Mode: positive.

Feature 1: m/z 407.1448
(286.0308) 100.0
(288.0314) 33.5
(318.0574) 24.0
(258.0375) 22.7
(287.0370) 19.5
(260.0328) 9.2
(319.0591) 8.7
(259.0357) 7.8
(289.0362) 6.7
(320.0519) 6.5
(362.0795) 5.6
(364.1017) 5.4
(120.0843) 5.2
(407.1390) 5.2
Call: Reads as metal adduct ion. Eluted at 326 s.

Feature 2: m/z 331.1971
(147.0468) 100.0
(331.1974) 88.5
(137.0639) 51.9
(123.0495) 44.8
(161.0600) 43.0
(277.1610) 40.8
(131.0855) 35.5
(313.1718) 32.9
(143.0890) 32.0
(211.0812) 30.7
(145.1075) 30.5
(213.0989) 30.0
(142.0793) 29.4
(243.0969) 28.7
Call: Ion formula probably C14H27N4O5+. This spectrum alone may not be enough to confirm it. Eluted at 328 s.

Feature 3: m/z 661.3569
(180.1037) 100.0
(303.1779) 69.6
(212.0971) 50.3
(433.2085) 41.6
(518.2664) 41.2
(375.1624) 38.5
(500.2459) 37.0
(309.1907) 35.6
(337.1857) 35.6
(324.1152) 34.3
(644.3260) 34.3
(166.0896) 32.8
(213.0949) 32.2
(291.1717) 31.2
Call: Ion formula probably C35H50N4NaO7+. Another ion of the same compound would help confirm this. Eluted at 333 s.
Peak formulas, by exact mass: 644.3260 C35H47N3NaO7+ (loss of NH3); 324.1152 C12H19N3NaO6+

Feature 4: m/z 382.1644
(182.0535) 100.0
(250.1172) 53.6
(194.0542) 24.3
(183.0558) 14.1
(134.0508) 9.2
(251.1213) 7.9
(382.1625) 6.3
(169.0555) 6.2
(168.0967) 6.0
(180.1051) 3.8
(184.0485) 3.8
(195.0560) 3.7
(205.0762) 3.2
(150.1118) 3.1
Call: Candidate ion formulas, none certain: C14H28N3O7S+ (97% of fragment height). Eluted at 360 s.

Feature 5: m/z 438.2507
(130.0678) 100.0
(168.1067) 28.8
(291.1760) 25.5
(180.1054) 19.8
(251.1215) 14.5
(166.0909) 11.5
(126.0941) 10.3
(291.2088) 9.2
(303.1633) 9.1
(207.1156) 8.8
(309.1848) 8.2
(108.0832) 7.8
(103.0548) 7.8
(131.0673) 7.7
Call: Small ions: 103.0548 C8H7+. Eluted at 360 s.

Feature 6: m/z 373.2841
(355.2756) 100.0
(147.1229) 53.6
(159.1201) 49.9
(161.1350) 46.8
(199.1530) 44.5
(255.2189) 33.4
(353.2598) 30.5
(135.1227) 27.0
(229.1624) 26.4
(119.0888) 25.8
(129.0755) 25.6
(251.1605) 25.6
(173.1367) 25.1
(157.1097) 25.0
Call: Ion formula probably C23H37N2O2+. Much of the strong signal is not assigned to this ion. Eluted at 375 s.

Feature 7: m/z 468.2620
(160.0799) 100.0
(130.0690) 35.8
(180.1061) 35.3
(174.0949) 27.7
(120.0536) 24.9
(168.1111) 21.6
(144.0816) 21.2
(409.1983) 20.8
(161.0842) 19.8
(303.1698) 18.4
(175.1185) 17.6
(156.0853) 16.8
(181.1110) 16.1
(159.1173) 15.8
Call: Small ions: 159.1173 C12H15+, 144.0816 C10H10N+. Eluted at 379 s.

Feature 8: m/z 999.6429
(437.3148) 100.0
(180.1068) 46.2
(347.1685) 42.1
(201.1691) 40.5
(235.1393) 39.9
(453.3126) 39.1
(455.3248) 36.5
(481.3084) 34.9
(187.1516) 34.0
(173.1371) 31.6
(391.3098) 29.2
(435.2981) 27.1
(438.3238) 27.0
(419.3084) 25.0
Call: No annotation. Eluted at 383 s.

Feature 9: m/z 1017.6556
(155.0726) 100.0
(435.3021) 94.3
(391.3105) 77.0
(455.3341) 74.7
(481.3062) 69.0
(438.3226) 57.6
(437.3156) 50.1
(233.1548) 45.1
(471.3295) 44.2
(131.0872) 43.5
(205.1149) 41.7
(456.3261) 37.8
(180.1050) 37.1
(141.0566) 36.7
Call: Unassigned. Eluted at 384 s.

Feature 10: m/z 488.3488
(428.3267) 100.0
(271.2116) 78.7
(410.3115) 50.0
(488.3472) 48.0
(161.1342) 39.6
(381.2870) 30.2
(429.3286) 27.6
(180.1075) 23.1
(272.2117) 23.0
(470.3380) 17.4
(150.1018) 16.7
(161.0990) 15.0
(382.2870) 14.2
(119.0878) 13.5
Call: Losses from the precursor: H2O to 470.3380, C2H4O2 to 428.3267. Eluted at 390 s.

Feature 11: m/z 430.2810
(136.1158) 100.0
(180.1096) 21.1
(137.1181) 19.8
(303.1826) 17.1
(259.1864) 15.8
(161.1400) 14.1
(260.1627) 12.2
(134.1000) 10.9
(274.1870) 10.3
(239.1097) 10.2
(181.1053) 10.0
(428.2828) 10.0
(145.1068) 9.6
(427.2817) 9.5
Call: Small ions: 161.1400 C6H17N4O+, 145.1068 C5H13N4O+. Eluted at 394 s.

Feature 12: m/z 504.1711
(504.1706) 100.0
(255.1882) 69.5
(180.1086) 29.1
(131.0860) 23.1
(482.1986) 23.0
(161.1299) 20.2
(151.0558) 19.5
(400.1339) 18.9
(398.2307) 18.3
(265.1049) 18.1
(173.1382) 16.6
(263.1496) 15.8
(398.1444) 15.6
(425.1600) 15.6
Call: Small ions: 173.1382 C7H17N4O+, 131.0860 C10H11+. Eluted at 407 s.

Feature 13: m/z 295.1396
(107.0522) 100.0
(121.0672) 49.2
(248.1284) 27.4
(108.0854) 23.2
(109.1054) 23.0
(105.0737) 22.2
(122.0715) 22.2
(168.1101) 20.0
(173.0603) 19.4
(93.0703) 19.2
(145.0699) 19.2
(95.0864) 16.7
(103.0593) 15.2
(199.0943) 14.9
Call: Small ions: 95.0864 C7H11+, 93.0703 C7H9+. Eluted at 408 s.

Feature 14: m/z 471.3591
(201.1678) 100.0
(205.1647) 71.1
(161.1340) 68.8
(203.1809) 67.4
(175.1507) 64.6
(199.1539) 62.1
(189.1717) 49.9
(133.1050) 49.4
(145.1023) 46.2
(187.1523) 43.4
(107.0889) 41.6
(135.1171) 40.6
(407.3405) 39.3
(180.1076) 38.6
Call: Ion formula probably C29H47N2O3+. Much of the strong signal is not assigned to this ion. Eluted at 417 s.

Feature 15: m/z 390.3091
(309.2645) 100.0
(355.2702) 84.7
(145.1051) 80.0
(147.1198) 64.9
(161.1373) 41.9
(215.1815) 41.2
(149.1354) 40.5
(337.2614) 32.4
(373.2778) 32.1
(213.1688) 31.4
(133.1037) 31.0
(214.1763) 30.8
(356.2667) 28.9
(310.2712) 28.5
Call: Losses from the precursor: H2O + NH3 to 355.2702. Eluted at 419 s.

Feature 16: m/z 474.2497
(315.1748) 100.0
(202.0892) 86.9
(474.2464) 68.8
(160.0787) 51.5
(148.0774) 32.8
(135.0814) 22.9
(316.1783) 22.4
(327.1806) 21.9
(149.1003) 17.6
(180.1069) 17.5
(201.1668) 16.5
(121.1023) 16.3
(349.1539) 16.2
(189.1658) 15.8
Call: No annotation. Eluted at 432 s.

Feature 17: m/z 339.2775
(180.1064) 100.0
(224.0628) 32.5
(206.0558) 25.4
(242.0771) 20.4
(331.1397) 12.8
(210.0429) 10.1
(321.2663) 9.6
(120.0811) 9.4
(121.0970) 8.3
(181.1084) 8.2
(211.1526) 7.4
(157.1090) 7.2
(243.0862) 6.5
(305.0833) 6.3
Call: Small ions: 120.0811 C8H10N+. Eluted at 462 s.

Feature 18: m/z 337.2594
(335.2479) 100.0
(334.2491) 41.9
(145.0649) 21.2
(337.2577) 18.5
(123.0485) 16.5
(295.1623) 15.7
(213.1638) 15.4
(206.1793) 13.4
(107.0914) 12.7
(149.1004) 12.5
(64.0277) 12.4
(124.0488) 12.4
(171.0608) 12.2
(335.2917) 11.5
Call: No annotation. Eluted at 477 s.

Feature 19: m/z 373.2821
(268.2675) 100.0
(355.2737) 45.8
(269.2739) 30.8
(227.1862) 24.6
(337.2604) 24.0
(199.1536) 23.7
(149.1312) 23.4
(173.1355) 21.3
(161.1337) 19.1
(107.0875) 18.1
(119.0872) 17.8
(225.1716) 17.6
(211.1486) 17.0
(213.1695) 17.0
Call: Losses from the precursor: 2 H2O to 337.2604. Eluted at 492 s.

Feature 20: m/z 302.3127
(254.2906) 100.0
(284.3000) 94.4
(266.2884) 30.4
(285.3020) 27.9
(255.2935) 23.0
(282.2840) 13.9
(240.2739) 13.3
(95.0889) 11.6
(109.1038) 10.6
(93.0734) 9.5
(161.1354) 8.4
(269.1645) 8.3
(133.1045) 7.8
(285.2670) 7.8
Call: Losses from the precursor: H2O to 284.3000. Eluted at 512 s.

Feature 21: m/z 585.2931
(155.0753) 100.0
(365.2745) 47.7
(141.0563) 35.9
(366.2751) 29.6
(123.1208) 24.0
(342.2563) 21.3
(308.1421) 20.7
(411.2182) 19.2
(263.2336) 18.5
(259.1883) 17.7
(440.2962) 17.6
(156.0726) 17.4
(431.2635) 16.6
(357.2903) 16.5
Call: Unknown. Eluted at 516 s.

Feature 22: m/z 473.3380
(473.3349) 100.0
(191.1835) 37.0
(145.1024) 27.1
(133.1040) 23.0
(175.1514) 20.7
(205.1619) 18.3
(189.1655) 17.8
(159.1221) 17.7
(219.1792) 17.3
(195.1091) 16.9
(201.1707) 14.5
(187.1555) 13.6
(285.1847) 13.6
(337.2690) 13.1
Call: Unassigned. Eluted at 534 s.

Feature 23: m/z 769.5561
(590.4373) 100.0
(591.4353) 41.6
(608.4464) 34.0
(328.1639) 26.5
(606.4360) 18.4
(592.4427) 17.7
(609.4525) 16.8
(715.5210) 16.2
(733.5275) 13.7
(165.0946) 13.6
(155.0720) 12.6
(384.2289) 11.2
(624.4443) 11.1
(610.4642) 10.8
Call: Losses from the precursor: 3 H2O to 715.5210. Eluted at 537 s.

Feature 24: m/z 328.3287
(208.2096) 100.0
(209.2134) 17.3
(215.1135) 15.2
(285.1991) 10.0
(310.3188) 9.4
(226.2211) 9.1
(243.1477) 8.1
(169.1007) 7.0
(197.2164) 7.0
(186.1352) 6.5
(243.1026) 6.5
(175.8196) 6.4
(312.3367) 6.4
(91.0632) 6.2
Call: Not annotated. Eluted at 537 s.

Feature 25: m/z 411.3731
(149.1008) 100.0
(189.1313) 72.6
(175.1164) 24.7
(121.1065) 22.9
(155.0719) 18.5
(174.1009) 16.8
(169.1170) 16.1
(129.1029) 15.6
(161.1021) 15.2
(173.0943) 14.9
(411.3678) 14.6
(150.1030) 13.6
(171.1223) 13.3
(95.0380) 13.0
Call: Small ions: 129.1029 C6H13N2O+. Eluted at 545 s.

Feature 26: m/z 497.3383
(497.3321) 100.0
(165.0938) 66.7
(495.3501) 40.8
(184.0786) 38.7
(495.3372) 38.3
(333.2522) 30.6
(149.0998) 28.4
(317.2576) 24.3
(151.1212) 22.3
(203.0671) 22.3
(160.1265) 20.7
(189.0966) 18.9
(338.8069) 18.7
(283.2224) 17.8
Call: Unknown. Eluted at 550 s.

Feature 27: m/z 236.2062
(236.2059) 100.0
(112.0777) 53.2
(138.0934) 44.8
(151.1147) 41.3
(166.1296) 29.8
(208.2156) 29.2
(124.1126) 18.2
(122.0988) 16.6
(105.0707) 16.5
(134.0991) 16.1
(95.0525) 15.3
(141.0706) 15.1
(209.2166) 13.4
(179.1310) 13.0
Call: No confident match or formula. Eluted at 556 s.

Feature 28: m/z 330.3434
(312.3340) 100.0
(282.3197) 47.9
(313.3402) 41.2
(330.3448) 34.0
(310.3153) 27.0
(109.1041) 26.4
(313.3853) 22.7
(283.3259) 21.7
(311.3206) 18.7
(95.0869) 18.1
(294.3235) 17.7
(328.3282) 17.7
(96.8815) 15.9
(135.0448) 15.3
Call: Losses from the precursor: H2O to 312.3340, 2 H2O to 294.3235. Eluted at 566 s.

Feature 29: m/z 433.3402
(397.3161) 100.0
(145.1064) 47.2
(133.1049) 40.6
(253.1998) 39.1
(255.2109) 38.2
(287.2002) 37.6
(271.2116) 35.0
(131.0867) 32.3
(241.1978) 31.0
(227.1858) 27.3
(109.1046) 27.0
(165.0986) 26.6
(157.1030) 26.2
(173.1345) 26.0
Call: Ion formula probably C26H45N2O3+. Eluted at 569 s.

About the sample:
Listed for the study as a whole: Homo sapiens, Rattus norvegicus
Acquired on: maXis
Preparation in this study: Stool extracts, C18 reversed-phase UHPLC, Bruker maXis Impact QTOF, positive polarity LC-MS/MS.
Sample metadata: method: C18 RP-UHPLC, positive mode, Bruker maXis Impact; material: stool
Data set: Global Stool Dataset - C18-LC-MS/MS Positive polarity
Keywords: Stool
